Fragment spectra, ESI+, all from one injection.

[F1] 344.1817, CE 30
70.0652 (100, C4H8N+), 72.0808 (47, C4H10N+), 84.0448 (6, C4H6NO+), 84.0811 (10, C5H10N+), 86.0969 (24, C5H12N+), 102.0551 (10, C4H8NO2+), 116.0706 (70, C5H10NO2+), 118.0863 (14, C5H12NO2+), 181.0981 (13, C9H13N2O2+ (loss of C6H13NO4)), 183.1495 (31, C10H19N2O+ (loss of C5H7NO5)), 201.1237 (20, C9H17N2O3+ (loss of C6H9NO3)), 209.0920 (17, C10H13N2O3+ (loss of C5H13NO3)), 211.1441 (29, C11H19N2O2+ (loss of C4H7NO4)), 215.1378 (6), 227.1023 (6, C10H15N2O4+ (loss of C5H11NO2)), 229.1183 (32, C10H17N2O4+ (loss of C5H9NO2)), 231.0954 (5), 247.1284 (6, C10H19N2O5+ (loss of C5H7NO)), 326.1706 (7, C15H24N3O5+ (loss of H2O)), 344.1820 (38, C15H26N3O6+ precursor)
Identity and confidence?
Tentatively Glu-Val-Pro, CC(C)C(NC(=O)C(N)CCC(=O)O)C(=O)N1CCCC1C(=O)O or a related isomer (C15H25N3O6, [M+H]+). Likely class: Carboxylic acids and derivatives. Retention time: 3.5 min.
Possible structures for C15H25N3O6 [M+H]+ (probability): 58% Glu-Val-Pro, CC(C)C(NC(=O)C(N)CCC(=O)O)C(=O)N1CCCC1C(=O)O; 4% Val-Glu-Pro, CC(C)C(N)C(=O)NC(CCC(=O)O)C(=O)N1CCCC1C(=O)O; 4% Pro-Glu-Val, CC(C)C(NC(=O)C(CCC(=O)O)NC(=O)C1CCCN1)C(=O)O; 34% not listed

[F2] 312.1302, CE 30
180.0881 (100, C7H10N5O+ (loss of C5H8O4))
What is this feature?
Likely formula C12H17N5O5 ([M+H]+, ion C12H18N5O5+). Likely class: Purine nucleosides. A better scan would help confirm this. Retention time: 3.5 min.

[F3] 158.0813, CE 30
55.9347 (6), 70.0652 (100, C4H8N+ pyrrolinium (proline/pyrrolidine immonium)), 78.9974 (7), 97.0079 (7), 106.9920 (47), 112.0757 (81, C6H10NO+ (loss of CH2O2)), 112.1118 (6), 114.9715 (9), 116.0706 (30, C5H10NO2+ (loss of C2H2O)), 125.0026 (31), 135.9458 (4), 140.0708 (51, C7H10NO2+ (loss of H2O)), 158.0815 (20, C7H12NO3+ precursor)
What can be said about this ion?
Likely N-acetylproline, CC(=O)N1CCCC1C(=O)O (C7H11NO3, [M+H]+). Likely class: Carboxylic acids and derivatives. Retention time: 3.5 min.
Possible structures for C7H11NO3 [M+H]+ (probability): 77% N-acetylproline, CC(=O)N1CCCC1C(=O)O; 3% 2-acetamidopent-4-enoic acid, C=CCC(NC(C)=O)C(=O)O; 20% not listed

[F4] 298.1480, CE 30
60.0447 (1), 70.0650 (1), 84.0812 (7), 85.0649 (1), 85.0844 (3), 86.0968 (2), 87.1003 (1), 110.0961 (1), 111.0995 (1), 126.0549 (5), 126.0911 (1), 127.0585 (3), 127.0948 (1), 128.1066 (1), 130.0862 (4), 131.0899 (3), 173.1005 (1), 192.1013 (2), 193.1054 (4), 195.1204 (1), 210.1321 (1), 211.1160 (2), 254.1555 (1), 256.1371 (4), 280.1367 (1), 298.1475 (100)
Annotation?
The ion is C14H21N2O5+. What was isolated is the M+1 isotope of that ion. Retention time: 3.5 min.

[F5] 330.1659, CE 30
70.0652 (100, C4H8N+), 72.0808 (31, C4H10N+), 84.0812 (6, C5H10N+), 86.0967 (5, C5H12N+), 88.0398 (10, C3H6NO2+), 118.0862 (9, C5H12NO2+), 125.0711 (6, C6H9N2O+), 167.0819 (6, C8H11N2O2+ (loss of C6H13NO4)), 185.0921 (56, C8H13N2O3+ (loss of C6H11NO3)), 197.0928 (9, C9H13N2O3+ (loss of C5H11NO3)), 213.0872 (47, C9H13N2O4+ (loss of C5H11NO2)), 215.1391 (55, C10H19N2O3+ (loss of C4H5NO3)), 225.1233 (12, C11H17N2O3+ (loss of C3H7NO3)), 253.1178 (7, C12H17N2O4+ (loss of C2H7NO2)), 295.1292 (15, C14H19N2O5+ (loss of H2O + NH3)), 312.1561 (14, C14H22N3O5+ (loss of H2O)), 330.1660 (71, C14H24N3O6+ precursor)
Which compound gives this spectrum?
Tentatively Asp-Pro-Val, CC(C)C(NC(=O)C1CCCN1C(=O)C(N)CC(=O)O)C(=O)O or a related isomer (C14H23N3O6, [M+H]+). Likely class: Carboxylic acids and derivatives. Retention time: 3.4 min.
Possible structures for C14H23N3O6 [M+H]+ (probability): 67% Asp-Pro-Val, CC(C)C(NC(=O)C1CCCN1C(=O)C(N)CC(=O)O)C(=O)O; 33% not listed

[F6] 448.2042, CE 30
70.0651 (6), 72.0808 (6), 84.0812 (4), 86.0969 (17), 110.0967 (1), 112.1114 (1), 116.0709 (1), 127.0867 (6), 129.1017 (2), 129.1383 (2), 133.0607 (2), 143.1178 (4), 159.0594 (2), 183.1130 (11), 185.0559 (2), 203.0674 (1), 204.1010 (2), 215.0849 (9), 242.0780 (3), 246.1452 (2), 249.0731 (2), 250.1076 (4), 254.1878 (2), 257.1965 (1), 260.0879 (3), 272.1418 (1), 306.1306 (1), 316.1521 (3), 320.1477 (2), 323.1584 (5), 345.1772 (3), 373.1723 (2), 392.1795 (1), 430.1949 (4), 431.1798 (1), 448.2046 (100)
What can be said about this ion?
Mass differences fit H2O to 430.1949, C2H5NO2 to 373.1723. Low-mass fragments fit 143.1178 C7H15N2O+, 129.1383 C7H17N2+, 127.0867 C6H11N2O+, 116.0709 C5H10NO2+, 110.0967 C7H12N+, 86.0969 C5H12N+, 84.0812 C5H10N+, 72.0808 C4H10N+, 70.0651 C4H8N+. Tentative formulas, best first: C18H34N5O4S2+, score 0.15. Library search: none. Retention time: 3.6 min.

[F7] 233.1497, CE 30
56.0498 (9, C3H6N+ (loss of C7H15NO4)), 74.0600 (100, C3H8NO+ (loss of C7H13NO3)), 86.0969 (20, C5H12N+ (loss of C5H9NO4)), 101.0711 (5, C4H9N2O+ (loss of C6H12O3)), 132.1019 (33, C6H14NO2+ (loss of C4H7NO2)), 187.1442 (34, C9H19N2O2+ (loss of CH2O2)), 215.1391 (12, C10H19N2O3+ (loss of H2O)), 233.1496 (43, C10H21N2O4+ precursor)
What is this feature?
Likely formula C10H20N2O4 ([M+H]+, ion C10H21N2O4+). Likely class: Carboxylic acids and derivatives. Retention time: 3.5 min.
Possible structures for C10H20N2O4 [M+H]+ (probability): 30% Threonylleucine, CC(C)CC(NC(=O)C(N)C(C)O)C(=O)O; 10% Thr-Ile, CCC(C)C(NC(=O)C(N)C(C)O)C(=O)O; 60% not listed

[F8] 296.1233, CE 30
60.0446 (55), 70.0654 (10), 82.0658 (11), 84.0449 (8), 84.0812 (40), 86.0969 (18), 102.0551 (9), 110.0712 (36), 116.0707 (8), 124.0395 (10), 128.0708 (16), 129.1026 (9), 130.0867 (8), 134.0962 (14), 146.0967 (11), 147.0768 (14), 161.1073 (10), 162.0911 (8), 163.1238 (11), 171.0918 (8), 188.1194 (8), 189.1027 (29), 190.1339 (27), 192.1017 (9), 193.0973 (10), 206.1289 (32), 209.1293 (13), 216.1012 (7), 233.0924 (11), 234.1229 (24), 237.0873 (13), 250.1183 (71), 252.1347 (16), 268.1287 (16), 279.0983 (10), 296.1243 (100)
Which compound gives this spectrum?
Mass differences fit CO to 268.1287, CO2 to 252.1347, CH2O2 to 250.1183. Tentative formulas, best first: C13H18N3O5+, score 0.70. Top candidate: [M+H]+ of C13H17N3O5. Under C13H18N3O5+: main product ions: 279.0983 C13H15N2O5+, 268.1287 C12H18N3O4+, 252.1347 C12H18N3O3+, 250.1183 C12H16N3O3+, 237.0873 C11H13N2O4+, 234.1229 C12H16N3O2+, 233.0924 C12H13N2O3+, 209.1293 C11H17N2O2+, 206.1289 C11H16N3O+, 193.0973 C10H13N2O2+, 192.1017 C11H14NO2+, 190.1339 C11H16N3+, 189.1027 C11H13N2O+, 171.0918 C11H11N2+, 163.1238 C10H15N2+, 162.0911 C10H12NO+, 161.1073 C10H13N2+, 147.0768 C5H11N2O3+, 146.0967 C10H12N+, 134.0962 C9H12N+, 130.0867 C6H12NO2+, 129.1026 C6H13N2O+, 128.0708 C6H10NO2+, 124.0395 C6H6NO2+, 116.0707 C5H10NO2+, 110.0712 C5H8N3+, 102.0551 C4H8NO2+, 86.0969 C5H12N+, 84.0812 C5H10N+, 84.0449 C4H6NO+, 82.0658 C5H8N+, 70.0654 C4H8N+, 60.0446 C2H6NO+. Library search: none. Retention time: 3.5 min.

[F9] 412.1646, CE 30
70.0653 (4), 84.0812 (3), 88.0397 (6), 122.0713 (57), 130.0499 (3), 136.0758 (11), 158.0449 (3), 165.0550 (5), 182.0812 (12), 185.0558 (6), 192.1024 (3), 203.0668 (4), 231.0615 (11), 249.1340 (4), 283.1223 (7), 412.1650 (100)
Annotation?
Mass differences fit C5H7NO3 to 283.1223. Low-mass fragments fit 136.0758 C8H10NO+, 122.0713 C6H8N3+, 88.0397 C3H6NO2+, 84.0812 C5H10N+, 70.0653 C4H8N+. Formula: undetermined. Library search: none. Retention time: 3.6 min.

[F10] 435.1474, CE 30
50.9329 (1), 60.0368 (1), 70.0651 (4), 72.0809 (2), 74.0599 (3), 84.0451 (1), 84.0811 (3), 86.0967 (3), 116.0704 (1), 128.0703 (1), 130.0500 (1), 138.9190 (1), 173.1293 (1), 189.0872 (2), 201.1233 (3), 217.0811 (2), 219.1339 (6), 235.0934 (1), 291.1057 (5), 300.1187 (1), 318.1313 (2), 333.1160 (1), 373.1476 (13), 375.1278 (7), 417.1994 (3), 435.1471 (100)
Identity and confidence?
Low-mass fragments fit 130.0500 C5H8NO3+, 128.0703 C6H10NO2+, 116.0704 C5H10NO2+, 86.0967 C5H12N+, 84.0811 C5H10N+, 74.0599 C3H8NO+, 72.0809 C4H10N+, 70.0651 C4H8N+. Formula: undetermined. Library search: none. Retention time: 3.5 min.

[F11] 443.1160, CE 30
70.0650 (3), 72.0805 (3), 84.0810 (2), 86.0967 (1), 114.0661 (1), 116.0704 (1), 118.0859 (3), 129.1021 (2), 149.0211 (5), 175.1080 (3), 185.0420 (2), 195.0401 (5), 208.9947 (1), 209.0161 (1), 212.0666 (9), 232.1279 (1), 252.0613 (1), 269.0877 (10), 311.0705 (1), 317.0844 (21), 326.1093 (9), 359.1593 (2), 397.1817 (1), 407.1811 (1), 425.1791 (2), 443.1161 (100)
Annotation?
Low-mass fragments fit 129.1021 C6H13N2O+, 118.0859 C5H12NO2+, 114.0661 C4H8N3O+, 84.0810 C5H10N+, 72.0805 C4H10N+, 70.0650 C4H8N+. Formula: undetermined. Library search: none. Retention time: 3.5 min.

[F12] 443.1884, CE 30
70.0653 (21, C4H8N+), 72.0808 (35, C4H10N+), 84.0449 (5, C4H6NO+), 84.0810 (15, C5H10N+), 86.0966 (5, C5H12N+), 87.0557 (10, C3H7N2O+), 88.0394 (6, C3H6NO2+), 98.0240 (4, C4H4NO2+), 102.0549 (5, C4H8NO2+), 110.0710 (8, C5H8N3+), 114.0664 (8, C4H8N3O+), 116.0707 (8, C5H10NO2+), 118.0862 (19, C5H12NO2+), 129.1024 (28, C6H13N2O+), 141.0652 (4, C6H9N2O2+), 149.0212 (10), 150.0918 (4, C9H12NO+), 156.0773 (6, C6H10N3O2+), 175.1078 (30, C7H15N2O3+), 195.0402 (46, C8H7N2O4+), 209.8623 (5), 212.0666 (96, C8H10N3O4+), 224.0667 (5, C9H10N3O4+), 232.1293 (12, C9H18N3O4+), 252.0615 (14, C10H10N3O5+ (loss of C7H17N3O3)), 269.0881 (100, C10H13N4O5+ (loss of C7H14N2O3)), 298.1167 (7), 309.0812 (4), 317.0840 (39, C9H13N6O7+ (loss of C8H14O)), 326.1093 (87, C12H16N5O6+ (loss of C5H11NO2)), 327.0950 (7), 359.1600 (15), 397.1842 (13, C16H25N6O6+ (loss of CH2O2)), 407.1792 (7), 425.1793 (23, C17H25N6O7+ (loss of H2O)), 443.1911 (19, C17H27N6O8+ precursor)
Identity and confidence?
Likely formula C17H26N6O8 ([M+H]+, ion C17H27N6O8+). Retention time: 3.4 min.

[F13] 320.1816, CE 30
60.0446 (9, C2H6NO+), 70.0651 (4, C4H8N+), 84.0812 (4, C5H10N+), 86.0969 (38, C5H12N+), 87.0558 (8, C3H7N2O+), 120.0657 (9, C4H10NO3+), 128.1069 (4, C7H14NO+ (loss of C6H12N2O5)), 173.1286 (100, C8H17N2O2+ (loss of C5H9NO4)), 201.1236 (41, C9H17N2O3+ (loss of C4H9NO3)), 215.1405 (4), 302.1717 (21, C13H24N3O5+ (loss of H2O))
What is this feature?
Likely formula C13H25N3O6 ([M+H]+, ion C13H26N3O6+). Likely class: Polypeptides. Retention time: 3.5 min.
Possible structures for C13H25N3O6 [M+H]+ (probability): 30% Ser-Ile-Thr, CCC(C)C(NC(=O)C(N)CO)C(=O)NC(C(=O)O)C(C)O; 7% Ser-Leu-Thr, CC(C)CC(NC(=O)C(N)CO)C(=O)NC(C(=O)O)C(C)O; 63% not listed

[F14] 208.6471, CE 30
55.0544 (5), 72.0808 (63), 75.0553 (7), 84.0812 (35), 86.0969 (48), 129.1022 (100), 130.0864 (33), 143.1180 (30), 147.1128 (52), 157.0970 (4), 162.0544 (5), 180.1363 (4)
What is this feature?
Formula: undetermined. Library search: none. Retention time: 3.6 min.

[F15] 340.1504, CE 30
60.0446 (7, C2H6NO+), 70.0652 (12, C4H8N+), 72.0808 (7, C4H10N+), 84.0814 (15, C5H10N+), 86.0968 (7, C5H12N+), 87.0559 (9, C3H7N2O+), 110.0716 (6, C5H8N3+), 116.0710 (5, C5H10NO2+), 120.0808 (41, C8H10N+), 128.0312 (4), 162.0918 (13, C10H12NO+ (loss of C5H10N2O5)), 207.1131 (100, C11H15N2O2+ (loss of C4H7NO4)), 235.1083 (37, C12H15N2O3+ (loss of C3H7NO3)), 322.1400 (15, C15H20N3O5+ (loss of H2O)), 340.1496 (17, C15H22N3O6+ precursor)
What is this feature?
Tentatively Ser-Phe-Ser, NC(CO)C(=O)NC(Cc1ccccc1)C(=O)NC(CO)C(=O)O or a related isomer (C15H21N3O6, [M+H]+). Likely class: Polypeptides. Retention time: 3.5 min.
Possible structures for C15H21N3O6 [M+H]+ (probability): 64% Ser-Phe-Ser, NC(CO)C(=O)NC(Cc1ccccc1)C(=O)NC(CO)C(=O)O; 3% Phe-Ser-Ser, NC(Cc1ccccc1)C(=O)NC(CO)C(=O)NC(CO)C(=O)O; 33% not listed

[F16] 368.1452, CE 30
84.0812 (14, C5H10N+), 85.0844 (4), 106.0499 (6, C3H8NO3+), 120.0808 (100, C8H10N+), 130.0863 (7, C6H12NO2+), 203.0661 (8, C7H11N2O5+ (loss of C9H11NO2)), 217.0974 (13, C12H13N2O2+ (loss of C4H9NO5)), 221.0768 (13, C7H13N2O6+ (loss of C9H9NO)), 235.1076 (23, C12H15N2O3+ (loss of C4H7NO4)), 239.1286 (5, C13H19O4+ (loss of C3H3N3O3)), 263.1026 (55, C13H15N2O4+ (loss of C3H7NO3)), 350.1342 (14, C16H20N3O6+ (loss of H2O)), 368.1454 (8, C16H22N3O7+ precursor)
What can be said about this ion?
[M+H]+ of C16H21N3O7; probably Phe-Asp-Ser, NC(Cc1ccccc1)C(=O)NC(CC(=O)O)C(=O)NC(CO)C(=O)O or a near isomer. Likely class: Polypeptides. Retention time: 3.5 min.
Possible structures for C16H21N3O7 [M+H]+ (probability): 72% Phe-Asp-Ser, NC(Cc1ccccc1)C(=O)NC(CC(=O)O)C(=O)NC(CO)C(=O)O; 28% not listed

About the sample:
MS platform: Thermo Q Exactive Orbitrap
Run type: pooled QC
Run details: chromatography: Reversed phase; Thermo Hypersil GOLD aQ (100 x 2.1mm,1.9um); material: Feces
Study: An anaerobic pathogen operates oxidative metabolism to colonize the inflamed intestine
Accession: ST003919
